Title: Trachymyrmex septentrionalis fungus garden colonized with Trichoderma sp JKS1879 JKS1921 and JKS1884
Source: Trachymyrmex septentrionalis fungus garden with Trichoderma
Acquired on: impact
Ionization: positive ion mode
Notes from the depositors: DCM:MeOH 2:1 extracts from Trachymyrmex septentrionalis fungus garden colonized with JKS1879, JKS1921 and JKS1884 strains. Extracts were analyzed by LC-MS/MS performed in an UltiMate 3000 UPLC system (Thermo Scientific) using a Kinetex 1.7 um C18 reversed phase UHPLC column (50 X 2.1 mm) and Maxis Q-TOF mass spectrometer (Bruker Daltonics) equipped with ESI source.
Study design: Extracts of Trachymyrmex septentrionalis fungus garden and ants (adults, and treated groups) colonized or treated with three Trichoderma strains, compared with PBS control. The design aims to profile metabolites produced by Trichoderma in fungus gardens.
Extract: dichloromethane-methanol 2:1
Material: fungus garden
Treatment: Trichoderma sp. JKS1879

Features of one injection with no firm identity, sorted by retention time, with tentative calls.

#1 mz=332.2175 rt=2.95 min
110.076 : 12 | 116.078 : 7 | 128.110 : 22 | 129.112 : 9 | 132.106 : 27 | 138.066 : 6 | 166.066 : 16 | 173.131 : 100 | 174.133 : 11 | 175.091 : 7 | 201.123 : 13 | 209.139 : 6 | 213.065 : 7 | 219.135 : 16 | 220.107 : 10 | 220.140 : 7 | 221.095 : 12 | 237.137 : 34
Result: Likely formula C15H29N3O5 ([M+H]+, ion C15H30N3O5+).
Peak formulas, by exact mass: 166.066 C12H8N+; 173.131 C8H17N2O2+; 209.139 C9H21O5+; 219.135 C9H19N2O4+; 237.137 C13H19NO3+•
Possible structures for C15H29N3O5 [M+H]+ (probability): Ser-Ile-Ile, CCC(C)C(NC(=O)C(NC(=O)C(N)CO)C(C)CC)C(=O)O, p=15%; Thr-Val-Leu, CC(C)CC(NC(=O)C(NC(=O)C(N)C(C)O)C(C)C)C(=O)O, p=11%; Ser-Leu-Leu, CC(C)CC(NC(=O)C(CC(C)C)NC(=O)C(N)CO)C(=O)O, p=11%; Ser-Leu-Ile, CCC(C)C(NC(=O)C(CC(C)C)NC(=O)C(N)CO)C(=O)O, p=8%; Ser-Ile-Leu, CCC(C)C(NC(=O)C(N)CO)C(=O)NC(CC(C)C)C(=O)O, p=8%; something else, p=47%

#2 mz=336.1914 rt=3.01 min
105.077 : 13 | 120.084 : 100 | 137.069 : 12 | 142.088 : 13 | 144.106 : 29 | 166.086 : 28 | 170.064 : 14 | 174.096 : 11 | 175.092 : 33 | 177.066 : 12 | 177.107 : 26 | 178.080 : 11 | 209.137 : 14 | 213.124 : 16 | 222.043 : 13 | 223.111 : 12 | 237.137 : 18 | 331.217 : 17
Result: Tentative composition C17H26N3O4+. Some main peaks are unassigned, so the spectrum may be mixed.

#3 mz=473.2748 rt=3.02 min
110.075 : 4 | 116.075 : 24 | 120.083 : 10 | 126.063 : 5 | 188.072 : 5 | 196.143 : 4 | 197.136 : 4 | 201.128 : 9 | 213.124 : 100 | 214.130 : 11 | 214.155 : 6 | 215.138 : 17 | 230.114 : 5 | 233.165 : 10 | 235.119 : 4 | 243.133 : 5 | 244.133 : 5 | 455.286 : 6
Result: Tentative composition C25H37N4O5+.
Peak formulas, by exact mass: 188.072 C11H10NO2+; 201.128 C14H17O+; 213.124 C10H17N2O3+; 214.155 C10H20N3O2+; 230.114 C9H16N3O4+; 233.165 C14H21N2O+; 235.119 C11H15N4O2+; 243.133 C11H19N2O4+
Possible structures for C25H36N4O5 [M+H]+ (probability): Ile-Phe-Pro-Pro, CCC(C)C(N)C(=O)NC(Cc1ccccc1)C(=O)N1CCCC1C(=O)N1CCCC1C(=O)O, p=12%; CC(C)CC(NC(=O)C(N)Cc1ccccc1)C(=O)N1CCCC1C(=O)N1CCCC1C(=O)O (in silico), p=4%; CCC(C)C(NC(=O)C(N)Cc1ccccc1)C(=O)N1CCCC1C(=O)N1CCCC1C(=O)O (in silico), p=3%; CC(C)C(NC(=O)CC(N)Cc1ccccc1)C(=O)N1CCCC1C(=O)N1CCCC1C(=O)O (in silico), p=3%; something else, p=78%

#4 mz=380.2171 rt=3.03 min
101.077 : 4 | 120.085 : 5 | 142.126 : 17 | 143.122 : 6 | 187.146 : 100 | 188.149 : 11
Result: Likely formula C19H29N3O5 ([M+H]+, ion C19H30N3O5+). Likely class: Polypeptides.
Peak formulas, by exact mass: 187.146 C9H19N2O2+
Possible structures for C19H29N3O5 [M+H]+ (probability): Thr-Leu-Phe, CC(C)CC(NC(=O)C(N)C(C)O)C(=O)NC(Cc1ccccc1)C(=O)O, p=12%; Thr-Ile-Phe, CCC(C)C(NC(=O)C(N)C(C)O)C(=O)NC(Cc1ccccc1)C(=O)O, p=11%; something else, p=77%

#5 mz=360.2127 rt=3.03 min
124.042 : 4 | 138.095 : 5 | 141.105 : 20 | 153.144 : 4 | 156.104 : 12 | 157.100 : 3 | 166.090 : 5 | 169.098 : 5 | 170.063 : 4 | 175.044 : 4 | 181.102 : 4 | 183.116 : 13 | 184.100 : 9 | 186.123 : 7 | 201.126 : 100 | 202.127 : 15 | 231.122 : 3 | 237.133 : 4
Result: [M+H]+ of C16H29N3O6; a weak lead is Asp-Leu-Ile, CCC(C)C(NC(=O)C(CC(C)C)NC(=O)C(N)CC(=O)O)C(=O)O or something close to it. Likely class: Polypeptides. This scan alone may not settle the call.
Peak formulas, by exact mass: 169.098 C8H13N2O2+; 201.126 C9H17N2O3+
Possible structures for C16H29N3O6 [M+H]+ (probability): Asp-Ile-Ile, CCC(C)C(NC(=O)C(NC(=O)C(N)CC(=O)O)C(C)CC)C(=O)O, p=10%; Asp-Leu-Ile, CCC(C)C(NC(=O)C(CC(C)C)NC(=O)C(N)CC(=O)O)C(=O)O, p=7%; Asp-Leu-Leu, CC(C)CC(NC(=O)C(CC(C)C)NC(=O)C(N)CC(=O)O)C(=O)O, p=7%; Asp-Ile-Leu, CCC(C)C(NC(=O)C(N)CC(=O)O)C(=O)NC(CC(C)C)C(=O)O, p=7%; something else, p=69%

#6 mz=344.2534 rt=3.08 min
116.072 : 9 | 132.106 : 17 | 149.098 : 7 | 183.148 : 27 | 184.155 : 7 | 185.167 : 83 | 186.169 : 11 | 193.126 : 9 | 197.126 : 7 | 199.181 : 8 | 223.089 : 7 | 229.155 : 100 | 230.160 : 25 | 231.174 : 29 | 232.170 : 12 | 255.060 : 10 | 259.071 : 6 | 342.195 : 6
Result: Tentative composition C17H34N3O4+.
Peak formulas, by exact mass: 116.072 C5H10NO2+; 185.167 C10H21N2O+; 199.181 C11H23N2O+; 229.155 C11H21N2O3+; 231.174 C14H21N3+•; 232.170 C15H22NO+

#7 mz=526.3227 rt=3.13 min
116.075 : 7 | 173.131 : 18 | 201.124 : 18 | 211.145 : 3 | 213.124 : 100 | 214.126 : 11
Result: [M+H]+ of C25H43N5O7; a weak lead is CCC(C)C(NC(=O)C(CO)NC(=O)C(N)CC(C)C)C(=O)N1CCCC1C(=O)N1CCCC1C(=O)O or something close to it. Likely class: Polypeptides.
Peak formulas, by exact mass: 201.124 C9H17N2O3+; 213.124 C10H17N2O3+
Possible structures for C25H43N5O7 [M+H]+ (probability): CCC(C)C(NC(=O)C(CO)NC(=O)C(N)CC(C)C)C(=O)N1CCCC1C(=O)N1CCCC1C(=O)O, p=10%; something else, p=90%

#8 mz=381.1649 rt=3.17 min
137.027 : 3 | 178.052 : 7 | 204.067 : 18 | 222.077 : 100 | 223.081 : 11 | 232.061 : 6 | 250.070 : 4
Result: Likely formula C18H24N2O7 ([M+H]+, ion C18H25N2O7+). Likely class: Carboxylic acids and derivatives.
Peak formulas, by exact mass: 178.052 C9H8NO3+; 204.067 C11H10NO3+; 222.077 C11H12NO4+; 232.061 C12H10NO4+

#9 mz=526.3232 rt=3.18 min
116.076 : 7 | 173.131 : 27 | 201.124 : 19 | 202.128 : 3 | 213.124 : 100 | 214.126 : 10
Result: Tentative composition C25H44N5O7+. Likely class: Polypeptides.
Peak formulas, by exact mass: 201.124 C9H17N2O3+; 213.124 C10H17N2O3+

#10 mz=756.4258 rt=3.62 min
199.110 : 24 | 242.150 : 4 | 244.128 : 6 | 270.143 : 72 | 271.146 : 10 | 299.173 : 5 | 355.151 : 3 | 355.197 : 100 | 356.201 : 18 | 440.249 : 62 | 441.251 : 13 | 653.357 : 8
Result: Ranked ion formulas (unconfirmed): C35H67NO14P+ (score 0.25, explains 97%).

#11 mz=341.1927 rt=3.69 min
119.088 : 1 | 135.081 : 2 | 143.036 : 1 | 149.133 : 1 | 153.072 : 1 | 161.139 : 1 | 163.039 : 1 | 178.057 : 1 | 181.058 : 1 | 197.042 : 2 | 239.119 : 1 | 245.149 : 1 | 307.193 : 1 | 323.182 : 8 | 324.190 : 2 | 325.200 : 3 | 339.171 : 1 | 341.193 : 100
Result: Tentative composition C16H30NaO6+. This scan alone may not settle the call.

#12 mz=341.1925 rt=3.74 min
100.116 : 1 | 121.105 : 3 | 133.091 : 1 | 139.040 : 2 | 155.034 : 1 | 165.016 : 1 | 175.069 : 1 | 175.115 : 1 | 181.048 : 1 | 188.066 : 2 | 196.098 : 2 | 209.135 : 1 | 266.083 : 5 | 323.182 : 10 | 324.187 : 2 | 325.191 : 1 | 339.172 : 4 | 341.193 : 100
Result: Tentative composition C16H30NaO6+. This scan alone may not settle the call.

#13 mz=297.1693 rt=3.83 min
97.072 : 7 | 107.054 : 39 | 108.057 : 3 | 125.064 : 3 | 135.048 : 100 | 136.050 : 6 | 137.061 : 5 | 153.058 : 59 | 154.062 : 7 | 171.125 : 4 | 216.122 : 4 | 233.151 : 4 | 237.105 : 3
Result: Tentative composition C16H25O5+. Some main peaks are unassigned, so the spectrum may be mixed.

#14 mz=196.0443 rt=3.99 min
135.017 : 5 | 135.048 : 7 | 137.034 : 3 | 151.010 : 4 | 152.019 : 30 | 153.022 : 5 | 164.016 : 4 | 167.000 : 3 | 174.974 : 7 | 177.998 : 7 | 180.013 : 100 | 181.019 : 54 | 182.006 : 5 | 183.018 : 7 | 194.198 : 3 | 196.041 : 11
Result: Likely formula C9H9NO2S ([M+H]+, ion C9H10NO2S+).
Peak formulas, by exact mass: 164.016 C8H6NOS+ (CH4O lost); 180.013 C8H6NO2S+ (CH4 lost); 181.019 C8H7NO2S+•

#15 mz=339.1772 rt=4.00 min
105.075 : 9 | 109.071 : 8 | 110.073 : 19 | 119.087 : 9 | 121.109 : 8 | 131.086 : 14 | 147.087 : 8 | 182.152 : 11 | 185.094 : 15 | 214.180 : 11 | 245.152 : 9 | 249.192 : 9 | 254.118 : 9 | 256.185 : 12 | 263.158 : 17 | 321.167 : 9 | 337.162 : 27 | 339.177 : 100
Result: Precursor loses H2O to 321.167. Fragments with one fitting formula: 131.086 C10H11+, 119.087 C9H11+.

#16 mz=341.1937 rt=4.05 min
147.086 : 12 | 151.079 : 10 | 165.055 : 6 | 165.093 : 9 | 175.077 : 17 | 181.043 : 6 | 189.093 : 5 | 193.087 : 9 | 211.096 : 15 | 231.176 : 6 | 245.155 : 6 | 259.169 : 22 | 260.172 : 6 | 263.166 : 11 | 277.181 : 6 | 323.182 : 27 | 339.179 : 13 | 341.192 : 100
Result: Precursor loses CH2O2 + H2O to 277.181.

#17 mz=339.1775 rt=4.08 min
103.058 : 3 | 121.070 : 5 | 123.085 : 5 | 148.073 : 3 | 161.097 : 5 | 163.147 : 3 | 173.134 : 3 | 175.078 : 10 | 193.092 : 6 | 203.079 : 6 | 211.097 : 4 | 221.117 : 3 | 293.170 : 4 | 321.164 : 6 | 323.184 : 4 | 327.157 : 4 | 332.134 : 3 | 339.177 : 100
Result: Precursor loses C6H8O6 to 163.147. Fragments with one fitting formula: 173.134 C13H17+.

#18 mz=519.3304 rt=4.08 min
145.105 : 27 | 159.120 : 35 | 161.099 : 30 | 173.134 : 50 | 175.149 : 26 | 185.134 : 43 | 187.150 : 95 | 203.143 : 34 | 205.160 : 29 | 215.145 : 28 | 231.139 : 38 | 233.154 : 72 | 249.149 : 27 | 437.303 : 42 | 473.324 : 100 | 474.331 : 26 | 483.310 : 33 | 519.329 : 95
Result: Precursor loses 2 H2O to 483.310. Fragments with one fitting formula: 173.134 C13H17+.

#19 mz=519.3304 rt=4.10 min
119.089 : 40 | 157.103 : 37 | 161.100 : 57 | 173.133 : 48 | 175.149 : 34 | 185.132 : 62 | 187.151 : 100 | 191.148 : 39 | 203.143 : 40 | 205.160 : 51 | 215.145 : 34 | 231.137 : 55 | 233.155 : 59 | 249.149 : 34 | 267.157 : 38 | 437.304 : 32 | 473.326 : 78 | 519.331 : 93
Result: Likely formula C30H46O7 ([M+H]+, ion C30H47O7+).

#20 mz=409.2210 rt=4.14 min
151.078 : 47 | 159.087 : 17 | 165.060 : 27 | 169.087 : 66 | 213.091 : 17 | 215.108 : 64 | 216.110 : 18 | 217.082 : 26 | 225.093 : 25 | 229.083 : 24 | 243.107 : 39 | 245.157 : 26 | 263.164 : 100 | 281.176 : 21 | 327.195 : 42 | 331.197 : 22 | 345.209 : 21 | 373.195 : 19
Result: Tentative composition C22H33O7+. This scan alone may not settle the call.

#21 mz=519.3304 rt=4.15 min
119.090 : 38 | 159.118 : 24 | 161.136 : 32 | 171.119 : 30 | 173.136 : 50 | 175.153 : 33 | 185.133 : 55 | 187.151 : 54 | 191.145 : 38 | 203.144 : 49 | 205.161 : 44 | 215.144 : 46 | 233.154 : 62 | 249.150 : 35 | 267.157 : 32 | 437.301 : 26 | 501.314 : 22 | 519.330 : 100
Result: Likely formula C30H46O7 ([M+H]+, ion C30H47O7+).
Peak formulas, by exact mass: 159.118 C12H15+; 171.119 C13H15+; 185.133 C14H17+; 187.151 C14H19+; 191.145 C13H19O+; 203.144 C14H19O+; 205.161 C14H21O+; 215.144 C15H19O+; 233.154 C15H21O2+; 249.150 C15H21O3+; 519.330 C30H47O7+ precursor

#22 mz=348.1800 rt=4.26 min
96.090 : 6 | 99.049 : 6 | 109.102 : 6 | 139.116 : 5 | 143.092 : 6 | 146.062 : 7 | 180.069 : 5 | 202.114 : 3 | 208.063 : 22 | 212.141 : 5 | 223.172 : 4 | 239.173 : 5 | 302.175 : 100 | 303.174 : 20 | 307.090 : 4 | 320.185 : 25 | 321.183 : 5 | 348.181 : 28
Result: Likely formula C19H25NO5 ([M+H]+, ion C19H26NO5+).
Peak formulas, by exact mass: 109.102 C8H13+; 302.175 C18H24NO3+ (CH2O2 lost); 320.185 C18H26NO4+ (CO lost); 348.181 C19H26NO5+ precursor

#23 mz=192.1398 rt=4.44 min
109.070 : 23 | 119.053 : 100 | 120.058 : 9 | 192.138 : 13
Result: Ion formula C12H18NO+; adduct and structure open. Some main peaks are unassigned, so the spectrum may be mixed.

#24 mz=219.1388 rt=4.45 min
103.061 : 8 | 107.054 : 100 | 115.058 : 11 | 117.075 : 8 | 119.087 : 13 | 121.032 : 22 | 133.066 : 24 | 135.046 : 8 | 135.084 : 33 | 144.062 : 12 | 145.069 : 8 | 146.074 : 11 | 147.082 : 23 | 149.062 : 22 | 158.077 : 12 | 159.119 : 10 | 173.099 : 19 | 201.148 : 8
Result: Tentative composition C14H19O2+. This scan alone may not settle the call. Some main peaks are unassigned, so the spectrum may be mixed.

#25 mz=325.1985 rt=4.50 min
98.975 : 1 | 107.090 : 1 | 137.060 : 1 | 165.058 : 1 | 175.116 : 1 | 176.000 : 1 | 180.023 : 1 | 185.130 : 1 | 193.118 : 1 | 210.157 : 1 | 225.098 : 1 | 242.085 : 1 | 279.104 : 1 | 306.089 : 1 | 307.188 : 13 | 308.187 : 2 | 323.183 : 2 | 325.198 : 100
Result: Likely formula C16H30O5 ([M+Na]+, ion C16H30NaO5+). This scan alone may not settle the call.
Peak formulas, by exact mass: 137.060 C8H9O2+; 307.188 C16H28NaO4+ (H2O lost); 325.198 C16H30NaO5+ precursor
Possible structures for C16H30O5 [M+Na]+ (probability): Gemcabene, CC(C)(CCCCOCCCCC(C)(C)C(=O)O)C(=O)O, p=29%; something else, p=71%
